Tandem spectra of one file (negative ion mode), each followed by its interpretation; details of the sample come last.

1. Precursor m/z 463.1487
419.157 999 C19H23N4O7- (CO2 lost)
59.013 769
241.073 654
75.007 563
209.118 389 C12H17O3-
71.013 209
242.078 195
89.023 186
101.023 147
420.161 131
301.035 112 C15H9O7-
198.067 106 C11H8N3O-
285.099 88
113.023 86
191.056 83 C7H11O6-
243.088 82 C11H15O6-
119.034 74
377.146 70 C17H21N4O6- (C3H2O3 lost)
227.128 67 C12H19O4-
85.028 62
401.146 60
205.123 54 C13H17O2-
253.093 51 C9H17O8-
403.197 51
151.003 48
300.027 48
73.028 46
161.045 42
Assignment: Likely formula C20H24N4O9 ([M-H]-, ion C20H23N4O9-). Energy setting: 27.5.

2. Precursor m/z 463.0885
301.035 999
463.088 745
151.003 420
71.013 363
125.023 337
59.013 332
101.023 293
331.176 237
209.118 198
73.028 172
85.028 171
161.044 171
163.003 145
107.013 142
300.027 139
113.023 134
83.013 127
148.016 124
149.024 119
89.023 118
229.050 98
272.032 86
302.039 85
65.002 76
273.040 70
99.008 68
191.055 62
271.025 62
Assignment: Likely formula C21H20O12 ([M-H]-, ion C21H19O12-). Energy setting: 27.5.

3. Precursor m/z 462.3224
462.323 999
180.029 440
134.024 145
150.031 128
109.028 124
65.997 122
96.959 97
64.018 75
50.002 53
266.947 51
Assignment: Ion formula probably C27H44NO5-. Energy setting: 27.5.

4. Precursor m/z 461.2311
293.212 999 C18H29O3-
294.216 108
78.958 38
Assignment: Likely formula C22H39O8P ([M-H]-, ion C22H38O8P-). Class: Glycerophospholipids. Energy setting: 27.5.
Structure candidates for C22H39O8P [M-H]-, most likely first: CCC=CCC1OC1CC=CCCCCCCCC(=O)OCC(O)COP(=O)(O)OC (in silico), p=0.15; CCCCCC(=O)C=CC=CCCCCCCCC(=O)OCC(O)COP(=O)(O)OC (in silico), p=0.07; not listed, p=0.78

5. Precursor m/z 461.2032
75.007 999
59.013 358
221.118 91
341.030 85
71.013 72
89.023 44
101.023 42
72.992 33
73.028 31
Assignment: Ion formula C21H33O11-; adduct and structure open. Energy setting: 27.5.

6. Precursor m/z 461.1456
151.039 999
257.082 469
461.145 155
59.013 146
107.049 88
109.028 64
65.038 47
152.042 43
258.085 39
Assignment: Formula: undetermined. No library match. Energy setting: 27.5.

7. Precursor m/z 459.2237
223.134 999 C13H19O3-
253.093 165 C9H17O8-
59.013 121
195.138 105 C12H19O2-
205.123 98 C13H17O2-
224.137 76
101.023 53
71.013 51
89.023 43
179.143 35
167.107 34
Assignment: Likely formula C22H36O10 ([M-H]-, ion C22H35O10-). Energy setting: 27.5.

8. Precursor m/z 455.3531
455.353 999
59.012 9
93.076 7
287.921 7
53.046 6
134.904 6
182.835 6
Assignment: Ion formula probably C30H47O3-. Energy setting: 27.5.

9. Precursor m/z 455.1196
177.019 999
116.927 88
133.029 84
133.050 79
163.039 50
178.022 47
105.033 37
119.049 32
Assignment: Formula: undetermined. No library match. Energy setting: 27.5.

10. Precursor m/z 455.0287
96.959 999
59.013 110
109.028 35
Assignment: Likely formula C18H16O12S ([M-H]-, ion C18H15O12S-). Energy setting: 27.5.

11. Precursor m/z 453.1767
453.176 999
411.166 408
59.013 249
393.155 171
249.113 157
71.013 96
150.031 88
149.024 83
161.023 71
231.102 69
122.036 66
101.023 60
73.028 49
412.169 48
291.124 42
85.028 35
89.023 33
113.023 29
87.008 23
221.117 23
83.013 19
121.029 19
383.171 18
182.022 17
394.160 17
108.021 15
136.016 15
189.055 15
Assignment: Losses from the precursor: C6H10O5 to 291.124. Small ions: 150.031 C6H4N3O2-, 122.036 C5H4N3O-. Formula: undetermined. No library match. Energy setting: 27.5.

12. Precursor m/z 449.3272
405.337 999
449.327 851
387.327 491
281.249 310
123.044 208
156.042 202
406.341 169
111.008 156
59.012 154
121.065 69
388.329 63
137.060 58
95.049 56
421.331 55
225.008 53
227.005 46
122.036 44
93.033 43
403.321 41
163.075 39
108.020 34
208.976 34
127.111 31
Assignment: Losses from the precursor: CO2 to 405.337. Tentative formulas, best first: C27H45O5- 0.74. If C27H45O5-: fragment formulas: 405.337 C26H45O3-, 387.327 C26H43O2-, 281.249 C18H33O2-. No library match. Energy setting: 27.5.

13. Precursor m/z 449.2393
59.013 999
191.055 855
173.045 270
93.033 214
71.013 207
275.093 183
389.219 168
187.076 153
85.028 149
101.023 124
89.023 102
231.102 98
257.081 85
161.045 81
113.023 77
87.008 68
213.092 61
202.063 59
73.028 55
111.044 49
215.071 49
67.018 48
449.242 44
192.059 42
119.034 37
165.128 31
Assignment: Ion formula probably C21H37O10-. This spectrum alone may not be enough to confirm it. Energy setting: 27.5.

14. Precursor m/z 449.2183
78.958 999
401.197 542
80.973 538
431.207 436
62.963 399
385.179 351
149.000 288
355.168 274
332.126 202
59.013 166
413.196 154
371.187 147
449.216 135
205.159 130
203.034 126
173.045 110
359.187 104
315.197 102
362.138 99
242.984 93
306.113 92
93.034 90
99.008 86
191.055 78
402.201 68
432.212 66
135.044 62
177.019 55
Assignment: Ion formula probably C24H33O8-. Energy setting: 27.5.

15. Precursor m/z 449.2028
269.139 999 C14H21O5-
59.013 640
449.202 500 C20H33O11- (precursor)
209.118 187 C12H17O3-
71.013 140
89.023 124
191.055 94 C7H11O6-
225.149 83 C13H21O3-
270.143 69
99.044 68
101.023 65
119.034 54
207.138 53
251.129 52 C14H19O4-
113.023 41
85.028 40
165.127 35
187.076 32
Assignment: Ion formula probably C20H33O11-. This spectrum alone may not be enough to confirm it. Energy setting: 27.5.

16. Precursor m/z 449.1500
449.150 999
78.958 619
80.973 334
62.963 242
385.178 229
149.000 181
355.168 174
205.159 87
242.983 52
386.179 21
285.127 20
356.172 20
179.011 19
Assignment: Likely formula C19H32O8P2 ([M-H]-, ion C19H31O8P2-). Energy setting: 27.5.

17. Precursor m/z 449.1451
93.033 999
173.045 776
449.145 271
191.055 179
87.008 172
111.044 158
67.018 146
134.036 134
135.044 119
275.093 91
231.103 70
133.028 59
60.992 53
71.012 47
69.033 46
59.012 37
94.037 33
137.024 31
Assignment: Ion formula probably C22H25O10-. This spectrum alone may not be enough to confirm it. Energy setting: 27.5.

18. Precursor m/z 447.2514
279.233 999 C18H31O2-
280.237 91
78.958 55
447.252 46 C22H40O7P- (precursor)
110.984 42
185.021 35
Assignment: Tentatively CCCCCC=CCC=CCCCCCCCC(=O)OCC(O)COP(=O)(O)OC or a related isomer (C22H41O7P, [M-H]-). Class: Glycerophospholipids. Energy setting: 27.5.
Structure candidates for C22H41O7P [M-H]-, most likely first: CCCCCC=CCC=CCCCCCCCC(=O)OCC(O)COP(=O)(O)OC, p=0.56; CCCCCC=CCC=CCCCCCCCC(=O)OC(CO)COP(=O)(O)OC (in silico), p=0.06; not listed, p=0.38

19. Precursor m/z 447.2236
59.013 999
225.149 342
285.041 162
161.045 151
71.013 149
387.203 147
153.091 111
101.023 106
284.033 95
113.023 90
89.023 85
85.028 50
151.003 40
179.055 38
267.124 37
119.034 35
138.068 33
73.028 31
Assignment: Ion formula probably C21H35O10-. This spectrum alone may not be enough to confirm it. Energy setting: 27.5.

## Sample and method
Study organism: Morus alba
Instrument: Q Exactive
Study: Reference metabolome of Morus alba, several tissues, redundant spectra removed
